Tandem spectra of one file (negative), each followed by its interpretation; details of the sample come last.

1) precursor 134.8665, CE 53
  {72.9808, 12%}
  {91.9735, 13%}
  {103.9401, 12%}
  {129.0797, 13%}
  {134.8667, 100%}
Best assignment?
Reads as inorganic or metal-containing ion. Observed at 7.2 min.

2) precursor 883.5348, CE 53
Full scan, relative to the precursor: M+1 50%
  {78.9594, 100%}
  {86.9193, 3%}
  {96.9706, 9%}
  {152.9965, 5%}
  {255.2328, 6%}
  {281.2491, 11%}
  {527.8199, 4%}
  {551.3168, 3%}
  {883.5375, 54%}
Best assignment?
A weak lead: PI 38:5, C47H81O13P, [M-H]-. Observed at 7.0 min.
Annotated peaks: 883.5375: C47H80O13P- (precursor); 281.2491: C18H33O2-; 152.9965: C3H6O5P-; 96.9706: H2O4P-; 78.9594: O3P-

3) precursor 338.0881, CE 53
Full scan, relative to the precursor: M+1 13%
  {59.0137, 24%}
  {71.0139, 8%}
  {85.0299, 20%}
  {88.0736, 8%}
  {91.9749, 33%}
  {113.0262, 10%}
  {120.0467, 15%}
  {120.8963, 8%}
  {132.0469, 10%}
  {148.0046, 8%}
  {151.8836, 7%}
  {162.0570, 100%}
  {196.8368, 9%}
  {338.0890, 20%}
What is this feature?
C15H16NO8-; most likely C15H17NO8 as [M-H]-. No structure assigned. Observed at 6.9 min.
Annotated peaks: 338.0890: C15H16NO8- (precursor); 162.0570: C9H8NO2-; 132.0469: C8H6NO-; 120.0467: C7H6NO-; 85.0299: C4H5O2-; 71.0139: C3H3O2-; 59.0137: C2H3O2-

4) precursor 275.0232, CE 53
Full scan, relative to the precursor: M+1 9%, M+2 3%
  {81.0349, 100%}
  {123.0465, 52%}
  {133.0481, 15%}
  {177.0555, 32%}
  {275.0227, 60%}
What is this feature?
C10H11O7S-; most likely C10H12O7S as [M-H]-. No structure assigned. This scan alone may not settle the call. Observed at 7.2 min.
Annotated peaks: 275.0227: C10H11O7S- (precursor); 177.0555: C10H9O3- loss of H2O4S; 123.0465: C7H7O2-; 81.0349: C5H5O-
Structure candidates for C10H12O7S [M-H]-, most likely first: O=C(O)CCCc1cc(O)cc(OS(=O)(=O)O)c1 (in silico), p=14%; none of these, p=86%

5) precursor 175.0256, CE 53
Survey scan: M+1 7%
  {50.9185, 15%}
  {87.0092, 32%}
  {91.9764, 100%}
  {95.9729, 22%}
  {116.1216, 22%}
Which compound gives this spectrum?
Reads as inorganic or metal-containing ion. Observed at 7.1 min.

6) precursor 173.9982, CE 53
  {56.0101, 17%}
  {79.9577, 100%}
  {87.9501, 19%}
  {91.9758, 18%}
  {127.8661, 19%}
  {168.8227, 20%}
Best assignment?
Reads as inorganic or metal-containing ion. Observed at 6.9 min.

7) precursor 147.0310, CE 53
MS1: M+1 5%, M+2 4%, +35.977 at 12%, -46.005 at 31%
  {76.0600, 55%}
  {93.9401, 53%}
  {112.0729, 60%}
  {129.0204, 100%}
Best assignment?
Ion formula probably C6H3N4O-. This scan alone may not settle the call. Some main peaks are unassigned, so the spectrum may be mixed. Observed at 7.2 min.

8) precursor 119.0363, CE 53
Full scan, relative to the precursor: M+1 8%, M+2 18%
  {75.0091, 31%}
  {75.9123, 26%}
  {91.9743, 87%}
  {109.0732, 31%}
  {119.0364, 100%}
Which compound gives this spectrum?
Ion formula probably C5H3N4-. Some main peaks are unassigned, so the spectrum may be mixed. Observed at 6.9 min.

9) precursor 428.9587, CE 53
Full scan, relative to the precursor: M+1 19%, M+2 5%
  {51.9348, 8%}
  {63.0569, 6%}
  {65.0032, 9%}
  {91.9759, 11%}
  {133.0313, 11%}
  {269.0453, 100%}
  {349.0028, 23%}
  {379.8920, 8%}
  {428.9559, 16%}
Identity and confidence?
Ion formula probably C15H9O11S2-. Some main peaks are unassigned, so the spectrum may be mixed. Observed at 7.0 min.

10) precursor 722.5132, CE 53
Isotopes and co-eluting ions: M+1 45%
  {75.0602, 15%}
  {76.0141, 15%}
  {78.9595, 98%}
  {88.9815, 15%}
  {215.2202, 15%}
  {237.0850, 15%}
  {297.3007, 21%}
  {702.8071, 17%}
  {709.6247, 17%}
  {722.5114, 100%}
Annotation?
Ranked ion formulas (unconfirmed): C41H73NO7P-, score 0.31. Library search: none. Observed at 6.9 min.

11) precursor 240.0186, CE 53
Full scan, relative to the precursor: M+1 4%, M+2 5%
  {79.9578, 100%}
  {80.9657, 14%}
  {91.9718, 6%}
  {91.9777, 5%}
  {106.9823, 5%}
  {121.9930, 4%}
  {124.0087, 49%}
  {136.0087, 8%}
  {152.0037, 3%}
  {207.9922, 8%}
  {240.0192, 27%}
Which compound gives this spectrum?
Ion formula probably C6H10NO7S-. Observed at 7.0 min.
Annotated peaks: 240.0192: C6H10NO7S- (precursor); 207.9922: C5H6NO6S- loss of CH4O; 136.0087: C3H6NO3S-; 124.0087: C2H6NO3S-; 121.9930: C2H4NO3S-; 80.9657: HO3S-
Structure candidates for C6H11NO7S [M-H]-, most likely first: COC(=O)C(O)C(=O)NCCS(=O)(=O)O (in silico), p=14%; none of these, p=86%

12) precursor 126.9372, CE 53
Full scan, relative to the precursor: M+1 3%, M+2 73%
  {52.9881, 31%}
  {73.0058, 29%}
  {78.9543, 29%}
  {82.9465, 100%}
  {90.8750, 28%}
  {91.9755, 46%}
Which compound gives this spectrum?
Reads as inorganic or metal-containing ion. Observed at 7.2 min.

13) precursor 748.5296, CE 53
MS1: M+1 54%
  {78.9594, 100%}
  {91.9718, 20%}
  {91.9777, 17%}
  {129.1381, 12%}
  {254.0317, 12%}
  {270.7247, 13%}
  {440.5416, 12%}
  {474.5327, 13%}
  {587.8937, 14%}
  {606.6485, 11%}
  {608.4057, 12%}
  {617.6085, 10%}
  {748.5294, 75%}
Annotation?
Ranked ion formulas (unconfirmed): C43H75NO7P-, score 0.12. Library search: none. Observed at 6.8 min.

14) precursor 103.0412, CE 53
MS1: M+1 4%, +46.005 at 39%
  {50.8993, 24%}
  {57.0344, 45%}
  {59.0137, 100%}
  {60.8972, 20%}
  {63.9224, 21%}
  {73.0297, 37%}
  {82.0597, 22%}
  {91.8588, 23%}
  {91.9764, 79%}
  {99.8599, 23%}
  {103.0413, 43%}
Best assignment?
No confident formula. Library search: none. Observed at 6.9 min.

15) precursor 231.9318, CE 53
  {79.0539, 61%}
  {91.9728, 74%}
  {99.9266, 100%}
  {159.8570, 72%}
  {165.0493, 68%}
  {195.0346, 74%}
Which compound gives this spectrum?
Reads as inorganic or metal-containing ion. This scan alone may not settle the call. Observed at 7.2 min.

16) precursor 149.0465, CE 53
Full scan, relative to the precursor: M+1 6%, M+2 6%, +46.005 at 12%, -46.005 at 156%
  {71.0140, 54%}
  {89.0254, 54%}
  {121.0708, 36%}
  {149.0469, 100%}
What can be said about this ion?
Ion formula probably C6H5N4O-. Observed at 7.2 min.

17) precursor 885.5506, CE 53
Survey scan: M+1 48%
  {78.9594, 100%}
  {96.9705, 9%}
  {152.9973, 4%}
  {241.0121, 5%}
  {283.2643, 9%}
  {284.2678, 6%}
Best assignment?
Likely the lipid PI 38:4 (C47H83O13P, [M-H]-). Observed at 6.9 min.
Annotated peaks: 283.2643: C18H35O2-; 241.0121: C6H10O8P-; 96.9705: H2O4P-; 78.9594: O3P-

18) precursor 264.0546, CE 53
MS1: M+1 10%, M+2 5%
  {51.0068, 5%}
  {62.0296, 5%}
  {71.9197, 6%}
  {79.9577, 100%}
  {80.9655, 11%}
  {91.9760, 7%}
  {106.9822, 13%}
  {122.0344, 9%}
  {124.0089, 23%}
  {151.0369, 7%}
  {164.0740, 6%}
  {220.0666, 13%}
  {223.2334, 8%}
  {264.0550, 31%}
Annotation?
Ion formula probably C9H14NO6S-. This scan alone may not settle the call. Observed at 7.2 min.
Annotated peaks: 264.0550: C9H14NO6S- (precursor); 220.0666: C8H14NO4S- loss of CO2; 106.9822: C2H3O3S-; 80.9655: HO3S-

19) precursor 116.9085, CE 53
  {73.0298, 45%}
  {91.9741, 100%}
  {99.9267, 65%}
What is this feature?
Reads as inorganic or metal-containing ion. This scan alone may not settle the call. The spectrum may be mixed. Observed at 7.2 min.

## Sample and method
Source: Rattus norvegicus
Acquired on: Thermo Q Exactive Orbitrap
Preparation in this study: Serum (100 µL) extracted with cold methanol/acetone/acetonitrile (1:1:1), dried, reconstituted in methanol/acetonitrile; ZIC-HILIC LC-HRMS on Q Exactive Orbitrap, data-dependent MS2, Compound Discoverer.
Material: serum
Health: control (group housed)
Treatment: vehicle (saline)
Time: 3 weeks treatment
This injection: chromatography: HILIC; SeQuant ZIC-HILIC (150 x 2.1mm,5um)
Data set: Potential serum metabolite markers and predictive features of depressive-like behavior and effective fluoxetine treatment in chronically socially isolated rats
